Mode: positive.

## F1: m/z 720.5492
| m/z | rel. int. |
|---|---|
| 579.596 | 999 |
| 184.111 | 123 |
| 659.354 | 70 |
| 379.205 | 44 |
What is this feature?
Tentatively the lipid PE 34:0 (C39H78NO8P, [M+H]+). A better scan would help confirm this. Estimated probability 0.67. Retention time: 3468 s.
Peaks: 184.111 = C13H14N+

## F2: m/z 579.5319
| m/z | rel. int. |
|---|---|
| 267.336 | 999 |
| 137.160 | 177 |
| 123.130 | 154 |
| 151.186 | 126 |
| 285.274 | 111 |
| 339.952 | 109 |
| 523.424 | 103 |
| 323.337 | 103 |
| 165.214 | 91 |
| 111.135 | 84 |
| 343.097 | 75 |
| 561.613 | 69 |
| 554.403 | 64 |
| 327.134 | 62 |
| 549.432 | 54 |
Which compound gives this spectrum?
The ion is C37H71O4+. A better scan would help confirm this. Retention time: 3475 s.

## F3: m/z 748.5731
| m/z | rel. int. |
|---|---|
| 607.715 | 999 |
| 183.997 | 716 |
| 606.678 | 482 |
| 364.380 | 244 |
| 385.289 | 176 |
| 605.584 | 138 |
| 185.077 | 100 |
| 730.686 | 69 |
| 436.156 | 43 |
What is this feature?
Tentative composition C41H81NO8P+. The selected precursor is its M+2 isotope peak. Retention time: 3489 s.

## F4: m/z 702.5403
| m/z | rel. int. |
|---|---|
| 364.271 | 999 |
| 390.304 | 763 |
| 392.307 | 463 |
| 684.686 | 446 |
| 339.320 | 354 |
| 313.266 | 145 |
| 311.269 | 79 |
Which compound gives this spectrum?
The ion is C39H77NO7P+. A better scan would help confirm this. Retention time: 3493 s.

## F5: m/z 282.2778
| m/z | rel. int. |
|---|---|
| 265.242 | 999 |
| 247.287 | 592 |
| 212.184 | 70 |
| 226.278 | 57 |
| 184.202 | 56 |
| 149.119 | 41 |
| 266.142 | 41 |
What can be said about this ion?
The ion is C18H36NO+. A better scan would help confirm this. Retention time: 3495 s.

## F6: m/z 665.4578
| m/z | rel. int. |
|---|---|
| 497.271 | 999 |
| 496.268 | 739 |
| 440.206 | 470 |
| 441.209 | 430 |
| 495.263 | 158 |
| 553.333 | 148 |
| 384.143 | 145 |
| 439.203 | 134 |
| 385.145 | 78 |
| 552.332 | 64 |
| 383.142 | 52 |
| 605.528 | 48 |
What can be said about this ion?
Tentative composition C42H64O4P+. The selected precursor is its M+2 isotope peak. Retention time: 3498 s.

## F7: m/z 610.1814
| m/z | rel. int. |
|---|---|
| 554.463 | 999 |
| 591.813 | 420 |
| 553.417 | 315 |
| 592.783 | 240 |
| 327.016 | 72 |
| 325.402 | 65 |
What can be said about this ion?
Likely siloxane background ion. A better scan would help confirm this. Estimated probability 0.93. Retention time: 3501 s.

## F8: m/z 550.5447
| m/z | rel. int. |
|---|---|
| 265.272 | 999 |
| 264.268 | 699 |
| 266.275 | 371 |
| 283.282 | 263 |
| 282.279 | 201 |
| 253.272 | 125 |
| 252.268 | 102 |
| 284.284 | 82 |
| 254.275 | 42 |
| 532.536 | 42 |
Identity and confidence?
The ion is C36H70NO2+. The selected precursor is its M+2 isotope peak. Retention time: 3501 s.

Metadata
Organism: Mus musculus
Acquired on: LTQ Orbitrap Velos
Study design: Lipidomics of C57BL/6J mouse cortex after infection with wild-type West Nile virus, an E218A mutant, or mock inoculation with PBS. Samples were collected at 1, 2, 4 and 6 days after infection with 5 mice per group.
Strain: C57BL/6J
Material: brain cortex
Treatment: West Nile virus E218A mutant
Time: 2 days
Method: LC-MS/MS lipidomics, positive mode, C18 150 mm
Extract: MPLEx chloroform/methanol, lipid phase
Data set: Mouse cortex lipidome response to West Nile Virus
